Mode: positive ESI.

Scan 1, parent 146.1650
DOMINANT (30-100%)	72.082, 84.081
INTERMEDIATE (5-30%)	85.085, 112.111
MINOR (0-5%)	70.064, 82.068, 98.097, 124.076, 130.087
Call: Likely spermidine, NCCCCNCCCN (C7H19N3, [M+H]+). Some main peaks are unassigned, so the spectrum may be mixed. Eluted at 0.2 min.

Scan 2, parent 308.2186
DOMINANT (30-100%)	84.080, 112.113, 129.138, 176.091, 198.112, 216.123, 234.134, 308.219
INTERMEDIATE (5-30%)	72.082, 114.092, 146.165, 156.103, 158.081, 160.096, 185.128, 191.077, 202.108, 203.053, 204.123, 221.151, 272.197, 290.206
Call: Likely formula C13H29N3O5 ([M+H]+, ion C13H30N3O5+). (p = 0.78). Eluted at 0.2 min.
Structure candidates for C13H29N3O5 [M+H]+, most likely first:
  0.17 NCCCNCCCCNCC(=O)C(O)C(O)C(O)CO (in silico)
  0.83 none of these
Fragment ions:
  308.219 = C13H30N3O5+ (precursor)
  272.197 = C13H26N3O3+ (loss of 2 H2O)
  234.134 = C10H20NO5+ (loss of C3H10N2)
  216.123 = C10H18NO4+ (loss of C3H12N2O)
  204.123 = C9H18NO4+
  198.112 = C10H16NO3+
  176.091 = C7H14NO4+
  158.081 = C7H12NO3+
  146.165 = C7H20N3+
  129.138 = C7H17N2+
  114.092 = C6H12NO+
  112.113 = C7H14N+
  84.080 = C5H10N+
  72.082 = C4H10N+

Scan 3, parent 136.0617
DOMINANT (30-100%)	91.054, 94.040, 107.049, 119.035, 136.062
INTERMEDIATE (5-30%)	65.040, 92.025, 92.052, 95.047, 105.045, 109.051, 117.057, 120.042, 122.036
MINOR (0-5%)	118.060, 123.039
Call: The ion is C5H6N5+. A better scan would help confirm this. (p = 0.98). Eluted at 0.3 min.
Fragment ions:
  136.062 = C5H6N5+ (precursor)
  119.035 = C5H3N4+ (loss of NH3)
  94.040 = C4H4N3+ (loss of CH2N2)
  92.025 = C4H2N3+ (loss of CH4N2)

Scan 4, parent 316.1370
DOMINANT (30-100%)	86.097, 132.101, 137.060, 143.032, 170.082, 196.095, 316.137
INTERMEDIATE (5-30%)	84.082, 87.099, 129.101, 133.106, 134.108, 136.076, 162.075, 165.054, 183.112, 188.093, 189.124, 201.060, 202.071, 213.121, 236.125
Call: [M+Na]+ of C12H23NO7; a weak lead is CC(C)CC(NC(C=O)C(O)C(O)C(O)CO)C(=O)O or something close to it. A better scan would help confirm this. (p = 0.65). Eluted at 0.4 min.
Structure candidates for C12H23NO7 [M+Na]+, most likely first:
  0.24 CC(C)CC(NC(C=O)C(O)C(O)C(O)CO)C(=O)O
  0.05 CCC(C)C(NC(C=O)C(O)C(O)C(O)CO)C(=O)O (in silico)
  0.71 none of these
Fragment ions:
  316.137 = C12H23NNaO7+ (precursor)
  236.125 = C11H19NNaO3+ (loss of CH4O4)
  202.071 = C8H12NO5+
  196.095 = C8H15NNaO3+
  170.082 = C8H12NO3+
  165.054 = C9H9O3+
  143.032 = C4H8NaO4+
  137.060 = C8H9O2+
  136.076 = C8H10NO+
  132.101 = C6H14NO2+
  86.097 = C5H12N+
  84.082 = C5H10N+

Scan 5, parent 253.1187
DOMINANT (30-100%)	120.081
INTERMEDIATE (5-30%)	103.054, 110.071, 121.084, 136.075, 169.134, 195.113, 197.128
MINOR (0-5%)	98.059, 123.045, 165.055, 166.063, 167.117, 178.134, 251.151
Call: [M+H]+ of C12H16N2O4; a weak lead is H-Phe-Ser-OH, NC(Cc1ccccc1)C(=O)NC(CO)C(=O)O or something close to it. (p = 0.58). Eluted at 0.5 min.
Structure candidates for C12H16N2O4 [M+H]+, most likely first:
  0.58 H-Phe-Ser-OH, NC(Cc1ccccc1)C(=O)NC(CO)C(=O)O
  0.42 none of these
Fragment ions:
  197.128 = C10H17N2O2+ (loss of C2O2)
  195.113 = C10H15N2O2+ (loss of C2H2O2)
  169.134 = C9H17N2O+ (loss of C3O3)
  123.045 = C7H7O2+
  120.081 = C8H10N+
  103.054 = C8H7+

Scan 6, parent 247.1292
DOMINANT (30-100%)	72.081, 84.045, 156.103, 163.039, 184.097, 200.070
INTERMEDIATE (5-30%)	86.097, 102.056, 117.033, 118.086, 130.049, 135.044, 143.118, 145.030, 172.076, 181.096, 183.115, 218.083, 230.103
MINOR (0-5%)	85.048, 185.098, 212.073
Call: Tentatively gamma-glutamylvaline, CC(C)C(NC(=O)CCC(N)C(=O)O)C(=O)O (C10H18N2O5, [M+H]+). (p = 0.51). Eluted at 0.5 min.
Structure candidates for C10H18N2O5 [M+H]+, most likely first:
  0.51 gamma-glutamylvaline, CC(C)C(NC(=O)CCC(N)C(=O)O)C(=O)O
  0.04 2-amino-5-[[(1S)-1-carboxybutyl]amino]-5-oxopentanoic acid, CCCC(NC(=O)CCC(N)C(=O)O)C(=O)O
  0.03 H-glu-val-oh, CC(C)C(NC(=O)C(N)CCC(=O)O)C(=O)O
  0.42 none of these
Fragment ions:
  230.103 = C10H16NO5+ (loss of NH3)
  184.097 = C9H14NO3+ (loss of CH5NO2)
  156.103 = C8H14NO2+ (loss of C2H5NO3)
  143.118 = C7H15N2O+
  135.044 = C8H7O2+
  130.049 = C5H8NO3+
  118.086 = C5H12NO2+
  117.033 = C8H5O+
  102.056 = C4H8NO2+
  86.097 = C5H12N+
  84.045 = C4H6NO+
  72.081 = C4H10N+

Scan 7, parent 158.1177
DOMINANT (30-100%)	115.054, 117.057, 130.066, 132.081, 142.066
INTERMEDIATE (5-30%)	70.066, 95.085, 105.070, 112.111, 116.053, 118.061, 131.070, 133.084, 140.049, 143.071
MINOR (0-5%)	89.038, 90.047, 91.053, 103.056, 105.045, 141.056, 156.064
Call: Tentative composition C8H16NO2+. This spectrum alone may not be enough to confirm it. Some main peaks are unassigned, so the spectrum may be mixed. Eluted at 0.9 min.

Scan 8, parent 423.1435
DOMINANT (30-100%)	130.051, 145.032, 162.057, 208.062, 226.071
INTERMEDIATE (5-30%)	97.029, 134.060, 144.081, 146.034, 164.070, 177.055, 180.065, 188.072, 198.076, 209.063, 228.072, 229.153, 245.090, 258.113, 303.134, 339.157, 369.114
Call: By mass alone: 144.081 C10H10N+, 134.060 C8H8NO+, 97.029 C5H5O2+. Eluted at 1.0 min.

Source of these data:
Source given for the study: food metagenome
Mass spectrometer: maXis
Study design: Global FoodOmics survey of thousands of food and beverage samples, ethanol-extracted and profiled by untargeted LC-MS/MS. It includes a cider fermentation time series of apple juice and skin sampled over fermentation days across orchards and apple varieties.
Material: food
Method: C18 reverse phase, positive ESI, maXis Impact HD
Extract: ethanol-water
Project: GFOP - Food - Plate1-26;28
